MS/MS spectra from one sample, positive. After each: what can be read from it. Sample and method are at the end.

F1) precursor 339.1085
strong (>30%): 91.055 [C7H7+] 127.039 [C6H7O3+] 231.057 337.102
medium (5-30%): 81.033 [C5H5O+] 91.011 95.090 109.027 [C6H5O2+] 115.035 124.075 163.114 173.066 205.081 244.999 263.053 [C13H11O6+ (loss of C3H8O2)] 287.080 306.107 320.082
Assignment: Ion formula probably C16H19O8+. RT 2.2 min.

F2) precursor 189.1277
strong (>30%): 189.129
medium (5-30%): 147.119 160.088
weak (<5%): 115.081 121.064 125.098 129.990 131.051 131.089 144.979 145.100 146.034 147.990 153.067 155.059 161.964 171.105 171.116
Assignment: Ion formula C13H17O+; adduct and structure open. A better scan would help confirm this. RT 2.2 min.

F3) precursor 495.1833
strong (>30%): 289.055 495.185 [C22H32NaO11+ precursor]
medium (5-30%): 147.116 [C11H15+] 207.137
weak (<5%): 121.098 189.129 [C13H17O+] 209.122 229.093 [C7H17O8+] 229.120 [C13H18NaO2+] 265.089 267.099 271.042 [C9H12NaO8+] 287.037 290.057 311.147 335.042 451.189 492.180
Assignment: Ion formula probably C22H32NaO11+. RT 2.2 min.

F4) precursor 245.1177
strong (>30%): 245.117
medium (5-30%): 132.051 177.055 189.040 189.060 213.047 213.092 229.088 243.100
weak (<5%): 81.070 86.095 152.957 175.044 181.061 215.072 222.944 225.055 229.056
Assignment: Neutral losses: CH4O to 213.092, C5H8 to 177.055. Fragments with one fitting formula: 81.070 C6H9+. RT 2.2 min.

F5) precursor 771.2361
strong (>30%): 303.089 [C16H15O6+] 313.071 [C17H13O6+] 343.083 [C18H15O7+] 367.085 [C13H19O12+] 409.090 [C22H17O8+] 445.115 771.235 [C34H43O20+ precursor]
medium (5-30%): 339.088 [C19H15O6+] 344.086 353.105 [C13H21O11+] 397.091 [C21H17O8+] 398.100 410.099 427.103 [C22H19O9+] 428.108 463.127 753.222 [C34H41O19+ (loss of H2O)] 754.233
Assignment: Tentatively 7-O-[alpha-rhamnosyl-(1->2)-glucosyl]isoscoparin, COc1cc(-c2cc(=O)c3c(O)c(C4OC(CO)C(O)C(O)C4O)c(OC4OC(CO)C(O)C(O)C4OC4OC(C)C(O)C(O)C4O)cc3o2)ccc1O or a related isomer (C34H42O20, [M+H]+). Likely class: Flavonoids. RT 2.2 min.

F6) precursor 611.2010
strong (>30%): 303.086 [C16H15O6+]
medium (5-30%): 85.028 [C4H5O2+] 101.061 129.053 146.060 148.860 165.021 177.052 229.000 304.084 341.048 [C14H13O10+] 345.097 [C18H17O7+] 390.880 413.124 [C22H21O8+ (loss of C6H14O7)] 449.142 [C22H25O10+ (loss of C6H10O5)] 465.137 [C22H25O11+ (loss of C6H10O4)] 609.171 609.251
Assignment: Ion C28H35O15+, likely [M+H]+ of C28H34O15; structure open. RT 2.2 min.
Chance of each structure for C28H34O15 [M+H]+: Hesperidin, COc1ccc(C2CC(=O)c3c(O)cc(OC4OC(COC5OC(C)C(O)C(O)C5O)C(O)C(O)C4O)cc3O2)cc1O (0.25); Neohesperidin, COc1ccc(C2CC(=O)c3c(O)cc(OC4OC(CO)C(O)C(O)C4OC4OC(C)C(O)C(O)C4O)cc3O2)cc1O (0.07); COc1ccc(C2CC(=O)c3c(O)cc(O)cc3O2)cc1OC1OC(COC2OC(C)C(O)C(O)C2O)C(O)C(O)C1O (0.03); none of these (0.65)

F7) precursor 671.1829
strong (>30%): 347.077 [C17H15O8+]
medium (5-30%): 332.053 348.079 509.126 [C23H25O13+ (loss of C6H10O5)]
weak (<5%): 85.028 127.042 145.052 333.053 349.082
Assignment: Ion C29H35O18+, likely [M+H]+ of C29H34O18; structure open. Likely class: Flavonoids. RT 2.2 min.
Chance of each structure for C29H34O18 [M+H]+: COc1cc(-c2oc3cc(O)c(OC)c(O)c3c(=O)c2OC2OC(COC3OC(CO)C(O)C(O)C3O)C(O)C(O)C2O)ccc1O (0.08); Limocitrin 3-O-sophoroside, COc1cc(-c2oc3c(OC)c(O)cc(O)c3c(=O)c2OC2OC(CO)C(O)C(O)C2OC2OC(CO)C(O)C(O)C2O)ccc1O (0.03); COc1cc(-c2oc3c(OC)c(O)cc(O)c3c(=O)c2OC2OC(COC3OC(CO)C(O)C(O)C3O)C(O)C(O)C2O)ccc1O (in silico) (0.03); none of these (0.86)

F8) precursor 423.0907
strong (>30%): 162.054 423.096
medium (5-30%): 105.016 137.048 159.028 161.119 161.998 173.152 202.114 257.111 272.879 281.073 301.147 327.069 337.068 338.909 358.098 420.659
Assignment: Not annotated. RT 2.3 min.

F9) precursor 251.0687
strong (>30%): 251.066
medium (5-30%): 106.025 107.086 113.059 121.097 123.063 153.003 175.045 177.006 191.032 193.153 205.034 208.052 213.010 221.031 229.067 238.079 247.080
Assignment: Ion formula C14H12NaO3+; adduct and structure open. This ion alone may not settle the call. RT 2.3 min.

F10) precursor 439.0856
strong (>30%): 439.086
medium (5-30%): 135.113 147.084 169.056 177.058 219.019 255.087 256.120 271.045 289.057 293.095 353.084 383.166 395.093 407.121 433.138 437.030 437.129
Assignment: Ion formula probably C17H20NaO12+. A better scan would help confirm this. RT 2.4 min.

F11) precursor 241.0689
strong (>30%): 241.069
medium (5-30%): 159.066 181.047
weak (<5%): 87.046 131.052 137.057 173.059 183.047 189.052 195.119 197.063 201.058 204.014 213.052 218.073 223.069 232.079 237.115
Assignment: Tentatively triacetin, CC(=O)OCC(COC(C)=O)OC(C)=O (C9H14O6, [M+Na]+). RT 2.4 min.

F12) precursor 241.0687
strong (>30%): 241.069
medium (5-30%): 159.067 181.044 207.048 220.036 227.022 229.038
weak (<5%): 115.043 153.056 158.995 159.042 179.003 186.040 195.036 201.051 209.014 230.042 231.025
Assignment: Ion formula C9H14NaO6+; adduct and structure open. RT 2.4 min.

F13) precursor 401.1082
strong (>30%): 85.028 [C4H5O2+] 97.028 [C5H5O2+] 127.039 [C6H7O3+] 145.051 153.055 [C8H9O3+] 159.029 [C6H7O5+]
medium (5-30%): 81.033 [C5H5O+] 99.046 105.019 [C3H5O4+] 109.031 121.029 [C7H5O2+] 128.041 163.042 177.040 [C6H9O6+] 185.117 [C10H17O3+] 229.053 231.050 [C9H11O7+ (loss of C8H10O4)] 249.061 [C9H13O8+ (loss of C8H8O3)]
Assignment: Ion C17H21O11+, likely [M+H]+ of C17H20O11; structure open. Likely class: Organooxygen compounds. RT 2.5 min.
Chance of each structure for C17H20O11 [M+H]+: COC(=O)c1ccccc1OC1OC(COC(=O)CC(=O)O)C(O)C(O)C1O (in silico) (0.18); none of these (0.82)

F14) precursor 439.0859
strong (>30%): 407.059 [C16H16NaO11+ (loss of CH4O)] 439.083 [C17H20NaO12+ precursor]
medium (5-30%): 95.086 [C7H11+] 159.006 [C7H4NaO3+] 191.040 321.056 [C13H14NaO8+ (loss of C4H6O4)] 363.068 395.089 408.064
weak (<5%): 93.071 [C7H9+] 109.102 [C8H13+] 145.048 147.053 249.061 [C9H13O8+ (loss of C8H7NaO4)] 271.043 289.055 386.801 406.976
Assignment: Ion C17H20NaO12+, likely [M+Na]+ of C17H20O12; structure open. A better scan would help confirm this. RT 2.5 min.

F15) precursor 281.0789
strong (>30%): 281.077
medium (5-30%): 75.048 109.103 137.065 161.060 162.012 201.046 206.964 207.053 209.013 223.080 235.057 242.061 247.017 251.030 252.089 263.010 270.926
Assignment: Ion formula C15H14NaO4+; adduct and structure open. This ion alone may not settle the call. Some main peaks are unassigned, so the spectrum may be mixed. RT 2.5 min.

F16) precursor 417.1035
strong (>30%): 97.027 [C5H5O2+] 105.018 [C3H5O4+] 127.038 [C6H7O3+] 145.049 [C6H9O4+] 153.126 [C10H17O+] 159.027 169.049 [C8H9O4+] 231.054
medium (5-30%): 85.026 109.029 [C6H5O2+] 177.039 [C6H9O6+] 235.054 246.087 249.057 297.091 305.044 337.670 415.202
Assignment: Ion formula probably C17H21O12+. RT 2.5 min.

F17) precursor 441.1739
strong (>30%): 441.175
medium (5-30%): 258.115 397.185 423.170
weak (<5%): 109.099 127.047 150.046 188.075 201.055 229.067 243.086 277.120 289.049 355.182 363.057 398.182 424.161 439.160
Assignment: Ion formula probably C19H30NaO10+. A better scan would help confirm this. RT 2.6 min.

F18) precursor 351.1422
strong (>30%): 247.132 351.143 [C16H24NaO7+ precursor]
medium (5-30%): 127.001 [C3H4NaO4+] 248.135 265.144 [C15H21O4+ (loss of CH3NaO3)]
weak (<5%): 85.029 244.978 261.061 266.100 266.145 271.059 285.061 288.175 305.080 309.069 318.058 327.076 349.144
Assignment: Ion C16H24NaO7+, likely [M+Na]+ of C16H24O7; structure open. RT 2.7 min.

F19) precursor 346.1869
strong (>30%): 122.043 151.076 [C9H11O2+ (loss of C7H17NO5)] 169.088 225.148 [C13H21O3+ (loss of C3H7NO4)] 226.150
medium (5-30%): 121.106 125.060 [C7H9O2+] 127.075 [C7H11O2+] 133.065 [C9H9O+] 179.143 [C12H19O+ (loss of C4H9NO6)] 189.128 [C13H17O+ (loss of C3H11NO6)] 207.139 [C13H19O2+ (loss of C3H9NO5)] 226.079 237.037 243.167 271.058 273.091 324.095
Assignment: Ion formula probably C16H28NO7+. A better scan would help confirm this. RT 2.7 min.

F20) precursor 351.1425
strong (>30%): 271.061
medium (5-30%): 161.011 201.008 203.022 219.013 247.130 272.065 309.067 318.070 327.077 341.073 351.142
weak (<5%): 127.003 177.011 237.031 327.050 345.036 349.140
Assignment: Ion formula probably C16H24NaO7+. Some main peaks are unassigned, so the spectrum may be mixed. RT 2.7 min.

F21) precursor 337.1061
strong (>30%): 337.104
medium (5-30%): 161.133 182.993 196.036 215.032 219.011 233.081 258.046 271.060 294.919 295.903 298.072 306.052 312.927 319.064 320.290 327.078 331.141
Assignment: Ion formula probably C20H17O5+. RT 2.7 min.

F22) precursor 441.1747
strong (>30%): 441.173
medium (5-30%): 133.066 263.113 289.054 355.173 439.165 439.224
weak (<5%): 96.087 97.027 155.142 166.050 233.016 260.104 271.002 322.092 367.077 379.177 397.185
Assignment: Ion formula probably C19H30NaO10+. A better scan would help confirm this. RT 2.7 min.

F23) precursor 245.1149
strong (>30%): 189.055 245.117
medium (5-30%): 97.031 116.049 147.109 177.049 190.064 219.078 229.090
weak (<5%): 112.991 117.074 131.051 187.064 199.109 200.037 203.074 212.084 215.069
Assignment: Ion formula C15H17O3+; adduct and structure open. A better scan would help confirm this. RT 2.8 min.

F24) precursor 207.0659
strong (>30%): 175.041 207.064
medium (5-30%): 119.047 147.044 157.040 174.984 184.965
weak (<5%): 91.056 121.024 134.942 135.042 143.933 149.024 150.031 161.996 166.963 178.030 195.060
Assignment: Ion C11H11O4+, likely [M+H]+ of C11H10O4; structure open. RT 2.8 min.

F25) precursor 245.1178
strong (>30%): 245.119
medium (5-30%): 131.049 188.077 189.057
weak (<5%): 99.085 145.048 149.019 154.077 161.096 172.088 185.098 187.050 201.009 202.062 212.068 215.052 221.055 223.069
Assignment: Ion formula probably C15H17O3+. RT 2.8 min.

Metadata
Species: Citrus sinensis
Instrument: maXis 4G
Preparation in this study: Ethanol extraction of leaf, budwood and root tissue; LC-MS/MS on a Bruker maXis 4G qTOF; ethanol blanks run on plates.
Genotype: rootstock Sour Orange
Material: Leaf
Strain: Parson Brown scion
Health: Sick
Extract: ethanol
Disease rating: 3.5
Setting: orchard grove
Dataset: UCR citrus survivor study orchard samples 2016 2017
